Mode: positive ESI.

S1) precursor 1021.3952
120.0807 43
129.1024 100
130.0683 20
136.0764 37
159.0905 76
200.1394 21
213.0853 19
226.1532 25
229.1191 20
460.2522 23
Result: Unassigned. RT 421 s.

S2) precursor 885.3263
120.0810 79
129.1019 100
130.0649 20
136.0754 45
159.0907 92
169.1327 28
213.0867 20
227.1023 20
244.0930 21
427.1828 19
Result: Low-mass fragments fit 130.0649 C9H8N+. RT 420 s.

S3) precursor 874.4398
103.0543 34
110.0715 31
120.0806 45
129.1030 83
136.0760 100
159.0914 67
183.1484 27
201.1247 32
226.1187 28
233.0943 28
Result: Low-mass fragments fit 159.0914 C10H11N2+, 103.0543 C8H7+. RT 434 s.

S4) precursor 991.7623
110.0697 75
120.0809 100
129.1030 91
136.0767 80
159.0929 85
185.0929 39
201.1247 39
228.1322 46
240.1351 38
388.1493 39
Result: Low-mass fragments fit 136.0767 C8H10NO+. RT 456 s.

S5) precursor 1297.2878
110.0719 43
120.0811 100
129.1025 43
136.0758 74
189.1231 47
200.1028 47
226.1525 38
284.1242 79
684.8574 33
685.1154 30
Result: Not annotated. RT 413 s.

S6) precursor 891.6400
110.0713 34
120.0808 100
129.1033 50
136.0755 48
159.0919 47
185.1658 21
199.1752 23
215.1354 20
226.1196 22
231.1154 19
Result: Unknown. RT 464 s.

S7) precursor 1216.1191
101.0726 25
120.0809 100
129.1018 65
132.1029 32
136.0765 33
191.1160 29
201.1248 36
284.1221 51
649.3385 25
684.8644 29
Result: Low-mass fragments fit 136.0765 C8H10NO+, 132.1029 C6H14NO2+. RT 412 s.

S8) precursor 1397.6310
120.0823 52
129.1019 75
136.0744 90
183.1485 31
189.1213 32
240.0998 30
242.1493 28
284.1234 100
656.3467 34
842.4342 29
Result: No confident match or formula. RT 413 s.

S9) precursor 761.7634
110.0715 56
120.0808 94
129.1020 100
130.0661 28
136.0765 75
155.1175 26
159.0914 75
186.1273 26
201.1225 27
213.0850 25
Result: Low-mass fragments fit 136.0765 C8H10NO+, 130.0661 C9H8N+. RT 429 s.

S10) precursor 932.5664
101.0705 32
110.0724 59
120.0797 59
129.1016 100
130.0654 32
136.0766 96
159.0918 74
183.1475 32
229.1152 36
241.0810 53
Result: Low-mass fragments fit 136.0766 C8H10NO+, 130.0654 C9H8N+, 101.0705 C4H9N2O+. RT 432 s.

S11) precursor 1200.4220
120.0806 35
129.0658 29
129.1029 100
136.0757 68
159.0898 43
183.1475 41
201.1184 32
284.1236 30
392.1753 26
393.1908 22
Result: Unknown. RT 458 s.

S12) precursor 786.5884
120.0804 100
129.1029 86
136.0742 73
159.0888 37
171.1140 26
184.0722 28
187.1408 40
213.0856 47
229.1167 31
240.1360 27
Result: Unassigned. RT 487 s.

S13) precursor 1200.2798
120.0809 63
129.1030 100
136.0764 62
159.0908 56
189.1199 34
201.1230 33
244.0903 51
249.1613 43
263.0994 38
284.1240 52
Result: Unassigned. RT 432 s.

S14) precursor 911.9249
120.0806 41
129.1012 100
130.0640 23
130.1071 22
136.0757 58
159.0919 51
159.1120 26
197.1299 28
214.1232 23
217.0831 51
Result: Not annotated. RT 476 s.

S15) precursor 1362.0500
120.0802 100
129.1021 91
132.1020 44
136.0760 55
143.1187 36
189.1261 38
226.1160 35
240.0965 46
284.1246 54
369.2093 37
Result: Low-mass fragments fit 143.1187 C7H15N2O+. RT 414 s.

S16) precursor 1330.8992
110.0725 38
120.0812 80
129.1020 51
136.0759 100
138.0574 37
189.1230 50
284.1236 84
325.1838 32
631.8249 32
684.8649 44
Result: Unknown. RT 412 s.

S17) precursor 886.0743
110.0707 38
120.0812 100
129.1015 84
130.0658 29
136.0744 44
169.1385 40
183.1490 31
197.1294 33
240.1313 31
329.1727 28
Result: Low-mass fragments fit 130.0658 C9H8N+. RT 482 s.

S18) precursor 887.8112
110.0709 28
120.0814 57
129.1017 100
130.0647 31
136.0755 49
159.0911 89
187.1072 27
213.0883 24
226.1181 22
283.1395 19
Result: No confident match or formula. RT 427 s.

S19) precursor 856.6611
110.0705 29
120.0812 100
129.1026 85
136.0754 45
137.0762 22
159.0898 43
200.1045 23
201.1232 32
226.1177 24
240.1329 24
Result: No confident match or formula. RT 461 s.

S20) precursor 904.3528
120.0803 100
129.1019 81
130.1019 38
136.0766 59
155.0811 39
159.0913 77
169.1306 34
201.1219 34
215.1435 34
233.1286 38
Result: Low-mass fragments fit 136.0766 C8H10NO+. RT 479 s.

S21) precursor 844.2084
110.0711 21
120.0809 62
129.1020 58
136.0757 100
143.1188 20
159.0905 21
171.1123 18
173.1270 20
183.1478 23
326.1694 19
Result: Low-mass fragments fit 143.1188 C7H15N2O+. RT 454 s.

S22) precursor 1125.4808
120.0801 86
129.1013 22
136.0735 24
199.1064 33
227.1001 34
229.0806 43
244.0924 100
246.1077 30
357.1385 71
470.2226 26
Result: No confident match or formula. RT 419 s.

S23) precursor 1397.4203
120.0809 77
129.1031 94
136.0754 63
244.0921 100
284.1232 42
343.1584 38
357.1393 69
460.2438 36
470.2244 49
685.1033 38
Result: Unknown. RT 421 s.

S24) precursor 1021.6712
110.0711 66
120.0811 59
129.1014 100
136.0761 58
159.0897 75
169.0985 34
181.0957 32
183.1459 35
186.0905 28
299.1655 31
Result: No annotation. RT 460 s.

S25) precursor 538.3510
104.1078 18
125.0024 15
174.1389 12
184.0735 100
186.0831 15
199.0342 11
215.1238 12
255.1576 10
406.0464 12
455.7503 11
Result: Ion formula probably C26H53NO8P+. Class: Glycerophospholipids. (p = 0.54). RT 556 s.
Peaks:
  255.1576 C14H23O4+
  184.0735 C5H15NO4P+
  104.1078 C5H14NO+

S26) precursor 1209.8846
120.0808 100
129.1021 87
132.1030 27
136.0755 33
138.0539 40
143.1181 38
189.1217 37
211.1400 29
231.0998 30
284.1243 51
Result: Low-mass fragments fit 132.1030 C6H14NO2+. RT 412 s.

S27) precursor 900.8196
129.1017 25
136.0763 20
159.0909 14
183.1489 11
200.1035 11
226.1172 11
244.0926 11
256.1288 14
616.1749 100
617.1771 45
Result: No annotation. RT 440 s.

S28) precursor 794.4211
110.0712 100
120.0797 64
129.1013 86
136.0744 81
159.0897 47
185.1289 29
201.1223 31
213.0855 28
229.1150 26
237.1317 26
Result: Unknown. RT 417 s.

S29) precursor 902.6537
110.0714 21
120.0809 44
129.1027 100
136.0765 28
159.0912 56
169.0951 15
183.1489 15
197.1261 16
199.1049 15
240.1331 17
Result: Low-mass fragments fit 136.0765 C8H10NO+. RT 476 s.

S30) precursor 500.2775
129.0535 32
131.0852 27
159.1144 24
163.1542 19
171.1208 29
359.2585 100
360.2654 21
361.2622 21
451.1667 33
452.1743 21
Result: Ion formula probably C25H43NO7P+. RT 480 s.

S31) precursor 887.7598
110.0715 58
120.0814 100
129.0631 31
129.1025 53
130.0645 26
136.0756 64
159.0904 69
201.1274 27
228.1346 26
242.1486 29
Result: Unknown. RT 472 s.

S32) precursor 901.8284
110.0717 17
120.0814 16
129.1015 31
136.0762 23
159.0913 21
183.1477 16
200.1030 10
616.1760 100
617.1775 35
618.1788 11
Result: Unassigned. RT 440 s.

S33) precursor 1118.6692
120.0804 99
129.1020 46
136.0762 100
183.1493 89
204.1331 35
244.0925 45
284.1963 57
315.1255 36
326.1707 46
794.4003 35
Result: Not annotated. RT 456 s.

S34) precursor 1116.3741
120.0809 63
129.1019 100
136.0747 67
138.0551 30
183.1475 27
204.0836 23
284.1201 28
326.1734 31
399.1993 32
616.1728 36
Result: No confident match or formula. RT 452 s.

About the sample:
Organism or sample type: Homo sapiens
Mass spectrometer: maXis
Method: aqueous extract, maXis
Material: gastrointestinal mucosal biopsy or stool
Data set: Human dataset
